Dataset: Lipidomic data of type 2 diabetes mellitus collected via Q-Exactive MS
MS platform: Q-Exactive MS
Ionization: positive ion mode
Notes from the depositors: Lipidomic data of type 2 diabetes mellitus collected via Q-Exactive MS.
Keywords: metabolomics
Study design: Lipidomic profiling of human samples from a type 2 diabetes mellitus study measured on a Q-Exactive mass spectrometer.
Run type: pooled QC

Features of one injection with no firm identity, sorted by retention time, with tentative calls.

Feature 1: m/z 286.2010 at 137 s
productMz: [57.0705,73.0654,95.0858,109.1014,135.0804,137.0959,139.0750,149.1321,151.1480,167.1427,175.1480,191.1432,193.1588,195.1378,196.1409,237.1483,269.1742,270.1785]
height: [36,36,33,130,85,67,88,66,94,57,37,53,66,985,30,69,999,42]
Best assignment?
Ion C15H28NO4+, likely [M+NH4]+ of C15H24O4; structure open. Estimated probability 0.99.
Assigned peaks: m/z 109.1014 C8H13+ (C7H15NO4 lost); m/z 135.0804 C9H11O+ (C6H17NO3 lost); m/z 137.0959 C9H13O+ (C6H15NO3 lost); m/z 139.0750 C8H11O2+ (C7H17NO2 lost); m/z 149.1321 C11H17+ (C4H11NO4 lost); m/z 151.1480 C11H19+ (C4H9NO4 lost); m/z 167.1427 C11H19O+ (C4H9NO3 lost); m/z 191.1432 C13H19O+ (C2H9NO3 lost); m/z 193.1588 C13H21O+ (C2H7NO3 lost); m/z 195.1378 C12H19O2+ (C3H9NO2 lost); m/z 237.1483 C14H21O3+ (CH7NO lost)

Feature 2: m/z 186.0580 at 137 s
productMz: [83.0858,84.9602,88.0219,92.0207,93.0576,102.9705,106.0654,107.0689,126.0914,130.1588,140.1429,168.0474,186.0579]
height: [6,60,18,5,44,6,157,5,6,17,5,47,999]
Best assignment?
Best ion formula, uncertain: C8H12NO2S+. Estimated probability 0.62.
Assigned peaks: m/z 88.0219 C3H6NS+ (C5H6O2 lost); m/z 93.0576 C6H7N+•; m/z 106.0654 C7H8N+ (CH4O2S lost); m/z 168.0474 C8H10NOS+ (H2O lost); m/z 186.0579 precursor

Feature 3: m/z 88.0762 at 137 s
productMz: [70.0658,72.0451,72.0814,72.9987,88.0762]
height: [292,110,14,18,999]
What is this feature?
Ion C4H10NO+, likely [M+H]+ of C4H9NO; structure open. Estimated probability 0.83.
Assigned peaks: m/z 70.0658 C4H8N+ (H2O lost); m/z 72.0451 C3H6NO+ (CH4 lost); m/z 88.0762 precursor

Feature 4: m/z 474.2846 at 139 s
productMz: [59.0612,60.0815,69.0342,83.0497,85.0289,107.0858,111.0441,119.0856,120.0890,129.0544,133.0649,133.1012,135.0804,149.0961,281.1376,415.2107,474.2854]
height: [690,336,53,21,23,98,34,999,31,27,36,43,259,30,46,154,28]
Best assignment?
By mass alone: 119.0856 C9H11+, 107.0858 C8H11+, 69.0342 C4H5O+. No confident formula. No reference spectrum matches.

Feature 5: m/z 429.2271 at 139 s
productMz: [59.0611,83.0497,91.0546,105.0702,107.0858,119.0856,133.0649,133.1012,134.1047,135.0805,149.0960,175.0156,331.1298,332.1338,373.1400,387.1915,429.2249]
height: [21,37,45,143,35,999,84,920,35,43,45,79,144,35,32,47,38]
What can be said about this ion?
Tentative formulas, best first: C25H33O6+ (score 0.80, explains 66%). If C25H33O6+: assigned ions: 149.0960 C10H13O+, 135.0805 C9H11O+, 133.1012 C10H13+, 133.0649 C9H9O+, 119.0856 C9H11+, 105.0702 C8H9+, 91.0546 C7H7+. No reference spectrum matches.

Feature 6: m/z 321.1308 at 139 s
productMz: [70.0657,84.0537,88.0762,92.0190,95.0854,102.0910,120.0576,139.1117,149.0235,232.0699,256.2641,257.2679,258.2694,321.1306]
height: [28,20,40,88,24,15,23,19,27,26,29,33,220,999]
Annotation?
By mass alone: 139.1117 C9H15O+, 95.0854 C7H11+, 88.0762 C4H10NO+, 70.0657 C4H8N+. No confident formula. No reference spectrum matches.

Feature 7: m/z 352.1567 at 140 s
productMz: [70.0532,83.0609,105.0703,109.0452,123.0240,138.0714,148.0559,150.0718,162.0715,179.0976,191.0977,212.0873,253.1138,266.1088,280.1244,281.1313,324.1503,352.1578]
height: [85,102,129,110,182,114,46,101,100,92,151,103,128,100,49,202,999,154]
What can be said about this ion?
By mass alone: 105.0703 C8H9+, 83.0609 C4H7N2+. No confident formula. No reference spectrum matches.

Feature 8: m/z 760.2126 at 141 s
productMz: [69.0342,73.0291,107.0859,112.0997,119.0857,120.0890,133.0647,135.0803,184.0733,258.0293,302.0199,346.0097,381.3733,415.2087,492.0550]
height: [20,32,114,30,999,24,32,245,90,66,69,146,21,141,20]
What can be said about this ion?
By mass alone: 119.0857 C9H11+, 107.0859 C8H11+. No confident formula. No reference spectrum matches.

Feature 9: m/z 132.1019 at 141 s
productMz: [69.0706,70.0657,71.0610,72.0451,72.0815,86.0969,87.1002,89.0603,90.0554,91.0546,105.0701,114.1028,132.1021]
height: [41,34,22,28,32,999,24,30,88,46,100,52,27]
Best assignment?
[M+H]+ of C6H13NO2; a weak lead is Leucine, CC(C)CC(N)C(=O)O or something close to it. Estimated probability 0.52.
Assigned peaks: m/z 69.0706 C5H9+ (CH5NO2 lost); m/z 86.0969 C5H12N+ (CH2O2 lost); m/z 90.0554 C3H8NO2+ (C3H6 lost); m/z 132.1021 precursor
Structure candidates for C6H13NO2 [M+H]+, most likely first: Leucine, CC(C)CC(N)C(=O)O, p=0.38; Isoleucine, CCC(C)C(N)C(=O)O, p=0.09; other, p=0.53

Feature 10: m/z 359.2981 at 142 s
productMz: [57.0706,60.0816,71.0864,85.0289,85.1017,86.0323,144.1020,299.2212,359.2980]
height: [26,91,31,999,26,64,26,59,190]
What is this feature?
The ion is C20H40NO4+. Class: Fatty Acyls. The selected precursor is its M+1 isotope peak. Estimated probability 0.94.

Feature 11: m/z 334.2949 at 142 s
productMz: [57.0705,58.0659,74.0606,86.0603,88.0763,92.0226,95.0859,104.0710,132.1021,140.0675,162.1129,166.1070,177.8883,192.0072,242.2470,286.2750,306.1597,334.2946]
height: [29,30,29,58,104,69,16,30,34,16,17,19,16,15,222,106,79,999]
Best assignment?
Ion C18H40NO4+, likely [M]+ of C18H40NO4; structure open. Estimated probability 0.74.
Assigned peaks: m/z 57.0705 C4H9+; m/z 58.0659 C3H8N+; m/z 74.0606 C3H8NO+; m/z 86.0603 C4H8NO+; m/z 88.0763 C4H10NO+; m/z 95.0859 C7H11+; m/z 104.0710 C4H10NO2+; m/z 132.1021 C6H14NO2+; m/z 162.1129 C7H16NO3+ (C11H24O lost); m/z 166.1070 C6H16NO4+ (C12H24 lost); m/z 286.2750 C17H36NO2+ (CH4O2 lost); m/z 334.2946 precursor
Structure candidates for C18H40NO4 [M]+, most likely first: CCCCCCCCCCCC[N+](CO)(CCO)CC(O)CO (in silico), p=0.12; CCCCCCCCCCCC[N+](CCO)(CCO)CC(O)O (in silico), p=0.03; other, p=0.85

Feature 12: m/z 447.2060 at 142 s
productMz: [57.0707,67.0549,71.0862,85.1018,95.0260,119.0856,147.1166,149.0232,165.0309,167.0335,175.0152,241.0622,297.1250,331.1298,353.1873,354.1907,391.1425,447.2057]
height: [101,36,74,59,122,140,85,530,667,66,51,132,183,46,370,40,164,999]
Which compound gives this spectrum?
By mass alone: 119.0856 C9H11+, 85.1018 C6H13+, 71.0862 C5H11+, 67.0549 C5H7+. No confident formula. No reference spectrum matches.

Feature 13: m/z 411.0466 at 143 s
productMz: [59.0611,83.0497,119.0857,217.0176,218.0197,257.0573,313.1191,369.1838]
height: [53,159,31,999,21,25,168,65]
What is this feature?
Tentative formulas, best first: C11H17N4O9P2+ (score 0.52, explains 61%). Top candidate: [M+H]+ of C11H16N4O9P2. If C11H17N4O9P2+: fragment formulas: 83.0497 C5H7O+, 59.0611 C2H7N2+. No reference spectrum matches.

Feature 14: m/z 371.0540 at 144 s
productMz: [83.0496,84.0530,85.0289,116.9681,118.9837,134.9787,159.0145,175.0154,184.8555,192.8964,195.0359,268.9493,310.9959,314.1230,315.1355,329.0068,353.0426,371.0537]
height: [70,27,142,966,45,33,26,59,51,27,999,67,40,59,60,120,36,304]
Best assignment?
Reads as metal adduct ion. Estimated probability 0.78.

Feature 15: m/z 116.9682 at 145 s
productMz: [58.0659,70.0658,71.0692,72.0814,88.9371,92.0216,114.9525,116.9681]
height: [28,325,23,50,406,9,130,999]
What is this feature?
Reads as inorganic or metal-containing ion. This scan alone may not settle the call. Estimated probability 0.78.
